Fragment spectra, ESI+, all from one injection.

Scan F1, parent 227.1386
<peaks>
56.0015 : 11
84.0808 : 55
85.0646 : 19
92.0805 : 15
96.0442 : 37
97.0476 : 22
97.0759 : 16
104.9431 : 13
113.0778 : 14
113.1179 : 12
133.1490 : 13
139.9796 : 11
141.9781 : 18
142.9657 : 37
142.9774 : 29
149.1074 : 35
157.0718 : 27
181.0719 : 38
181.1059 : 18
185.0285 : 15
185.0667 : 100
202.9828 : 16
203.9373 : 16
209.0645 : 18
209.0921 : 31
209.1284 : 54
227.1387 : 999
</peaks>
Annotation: Ion formula probably C11H19N2O3+. RT = 5.3 min

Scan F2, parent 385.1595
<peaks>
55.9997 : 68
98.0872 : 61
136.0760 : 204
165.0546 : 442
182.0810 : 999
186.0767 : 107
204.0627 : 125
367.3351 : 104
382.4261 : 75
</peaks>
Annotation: Neutral losses: C8H13NO5 to 182.0810. Small ions: 136.0760 C8H10NO+. Ranked ion formulas (unconfirmed): C17H25N2O8+ (score 0.17, explains 72%). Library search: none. RT = 4.4 min

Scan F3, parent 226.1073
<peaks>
85.0647 : 82 C5H9O+
96.0443 : 165 C5H6NO+
110.0712 : 75
116.9660 : 12
118.9620 : 11
139.9816 : 5
141.9780 : 94
152.0705 : 28 C8H10NO2+
156.0768 : 97
158.9934 : 8
159.9890 : 7
161.0090 : 8
180.0655 : 178 C9H10NO3+
180.1005 : 89
180.1139 : 19
184.0245 : 11
198.0764 : 32 C9H12NO4+
201.0408 : 7
208.0603 : 21
208.1085 : 7
226.1069 : 999 C11H16NO4+ precursor
</peaks>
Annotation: Ion formula probably C11H16NO4+. The call may need more than this one scan. Estimated probability 0.82. RT = 5.6 min

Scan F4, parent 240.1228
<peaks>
55.0545 : 37 C4H7+
57.0803 : 14
83.0491 : 32 C5H7O+
85.0284 : 60 C4H5O2+
101.0596 : 124 C5H9O2+
110.0601 : 154 C6H8NO+
140.0705 : 449 C7H10NO2+
154.9848 : 16
176.0705 : 20 C10H10NO2+
194.0818 : 60 C10H12NO3+
204.0652 : 58
222.0752 : 136
240.1229 : 999 C12H18NO4+ precursor
</peaks>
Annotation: Ion formula probably C12H18NO4+. Estimated probability 0.58. RT = 4.8 min

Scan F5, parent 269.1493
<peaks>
55.0545 : 39 C4H7+
60.0427 : 10
82.1005 : 12
83.0490 : 30 C5H7O+
101.0596 : 154 C5H9O2+
109.0760 : 28 C6H9N2+
151.0866 : 57 C8H11N2O+
153.0405 : 278
169.0970 : 196 C8H13N2O2+
209.1284 : 62 C11H17N2O2+
226.9942 : 25
251.1785 : 25
269.1492 : 999 C13H21N2O4+ precursor
</peaks>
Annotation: Ion formula probably C13H21N2O4+. The call may need more than this one scan. Estimated probability 0.69. RT = 6.0 min

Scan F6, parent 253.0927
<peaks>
137.0457 : 999 C5H5N4O+
253.0930 : 552 C10H13N4O4+ precursor
</peaks>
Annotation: Tentatively Deoxyinosine, O=c1[nH]cnc2c1ncn2C1CC(O)C(CO)O1 or a related isomer (C10H12N4O4, [M+H]+). Estimated probability 0.53. RT = 5.3 min.
Structure candidates for C10H12N4O4 [M+H]+, most likely first: Deoxyinosine, O=c1[nH]cnc2c1ncn2C1CC(O)C(CO)O1, p=0.18; O=c1[nH]cnc2c1ncn2C1COC(CO)C1O, p=0.03; not listed, p=0.79

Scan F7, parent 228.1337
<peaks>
83.0603 : 372 C4H7N2+
84.0443 : 9
84.0809 : 13
116.0704 : 12
129.0660 : 21 C5H9N2O2+
143.9649 : 8
143.9749 : 13
150.0558 : 11
164.0714 : 10
168.0647 : 11
176.9844 : 11
182.0936 : 8
182.1288 : 274 C9H16N3O+
192.0657 : 54
210.0760 : 133
210.1116 : 17
228.1348 : 999 C10H18N3O3+ precursor
</peaks>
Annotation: C10H18N3O3+; most likely C10H17N3O3 as [M+H]+. No structure assigned. Class: Carboxylic acids and derivatives. Estimated probability 0.81. RT = 4.5 min.
Structure candidates for C10H17N3O3 [M+H]+, most likely first: CC(C)C(NC(=O)C1CCC(N)=N1)C(=O)O (in silico), p=0.15; not listed, p=0.85

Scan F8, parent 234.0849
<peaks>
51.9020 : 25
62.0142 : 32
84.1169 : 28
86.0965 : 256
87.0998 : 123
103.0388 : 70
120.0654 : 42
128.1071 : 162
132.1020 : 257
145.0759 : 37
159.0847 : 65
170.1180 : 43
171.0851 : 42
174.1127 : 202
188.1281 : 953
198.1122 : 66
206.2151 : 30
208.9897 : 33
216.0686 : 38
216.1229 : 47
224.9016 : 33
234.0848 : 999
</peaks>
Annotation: Ion formula C9H13N3NaO3+; adduct and structure open. Another ion of the same compound would help confirm this. Much of the strong signal is not assigned to this ion. RT = 6.1 min

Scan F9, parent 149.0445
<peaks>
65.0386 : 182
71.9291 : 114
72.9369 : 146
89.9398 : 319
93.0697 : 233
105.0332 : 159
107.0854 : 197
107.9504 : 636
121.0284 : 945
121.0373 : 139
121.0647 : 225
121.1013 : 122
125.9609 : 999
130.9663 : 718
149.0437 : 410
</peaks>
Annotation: Formula: undetermined. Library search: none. RT = 5.4 min

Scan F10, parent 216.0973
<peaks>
84.0439 : 16 C4H6NO+
86.0601 : 39 C4H8NO+
87.0440 : 159 C4H7O2+
111.0552 : 24 C5H7N2O+
112.0503 : 19 C4H6N3O+
128.0730 : 20
128.0815 : 99 C5H10N3O+
129.0661 : 72 C5H9N2O2+
146.0923 : 68 C5H12N3O2+
151.1909 : 17
191.1534 : 21
198.0885 : 144
198.1133 : 44
199.1438 : 30
216.0980 : 999 C8H14N3O4+ precursor
</peaks>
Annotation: Ion formula probably C8H14N3O4+. Estimated probability 0.59. RT = 5.6 min

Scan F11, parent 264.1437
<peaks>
130.8750 : 32
144.1022 : 34
148.0483 : 357
194.9671 : 45
200.1281 : 49 C10H18NO3+
210.1133 : 62 C11H16NO3+
223.0635 : 45
223.2590 : 36
228.1237 : 111 C11H18NO4+
239.0953 : 57
246.1335 : 999 C11H20NO5+
264.1408 : 144
</peaks>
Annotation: Ion formula probably C11H22NO6+. Estimated probability 0.82. RT = 5.1 min

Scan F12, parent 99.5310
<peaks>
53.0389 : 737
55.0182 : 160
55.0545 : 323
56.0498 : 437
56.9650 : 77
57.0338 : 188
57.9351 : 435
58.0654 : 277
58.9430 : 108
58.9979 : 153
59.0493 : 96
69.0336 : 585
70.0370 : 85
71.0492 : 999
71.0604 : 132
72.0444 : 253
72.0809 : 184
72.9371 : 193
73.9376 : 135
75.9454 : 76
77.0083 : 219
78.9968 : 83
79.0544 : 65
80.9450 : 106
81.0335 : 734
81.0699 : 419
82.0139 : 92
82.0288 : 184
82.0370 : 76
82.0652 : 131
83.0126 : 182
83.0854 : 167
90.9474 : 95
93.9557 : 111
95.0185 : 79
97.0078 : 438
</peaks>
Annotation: Formula: undetermined. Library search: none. RT = 5.7 min

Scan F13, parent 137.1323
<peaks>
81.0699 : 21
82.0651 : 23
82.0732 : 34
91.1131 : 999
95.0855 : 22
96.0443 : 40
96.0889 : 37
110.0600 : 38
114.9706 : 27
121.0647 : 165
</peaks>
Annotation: Ion formula probably C10H17+. Much of the strong signal is not assigned to this ion. RT = 5.2 min

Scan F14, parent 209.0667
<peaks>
55.0544 : 29 C4H7+
57.0338 : 17 C3H5O+
76.9429 : 13
87.0440 : 41 C4H7O2+
101.0597 : 82
109.0762 : 77 C6H9N2+
123.0917 : 29
125.8758 : 11
153.0407 : 42 C5H5N4O2+
166.0612 : 43 C7H8N3O2+
209.0668 : 999 C8H9N4O3+ precursor
</peaks>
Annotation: Ion formula C8H9N4O3+; adduct and structure open. Another ion of the same compound would help confirm this. Estimated probability 0.92. RT = 6.1 min

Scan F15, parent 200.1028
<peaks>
74.0967 : 42 C4H12N+
75.1000 : 26
87.0443 : 52 C4H7O2+
112.0757 : 80 C6H10NO+
114.0667 : 48 C4H8N3O+
130.0868 : 45 C6H12NO2+
151.0972 : 15
154.0865 : 37
156.0661 : 28 C7H10NO3+
172.0927 : 26
182.0932 : 137 C8H12N3O2+
200.1040 : 999 C8H14N3O3+ precursor
</peaks>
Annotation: C8H14N3O3+; most likely C8H13N3O3 as [M+H]+. No structure assigned. Estimated probability 0.71. RT = 5.9 min

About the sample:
Source: Homo sapiens
Method: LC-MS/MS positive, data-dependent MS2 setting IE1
Treatment: vegan diet
Material: stool
Extract: lyophilized
Study: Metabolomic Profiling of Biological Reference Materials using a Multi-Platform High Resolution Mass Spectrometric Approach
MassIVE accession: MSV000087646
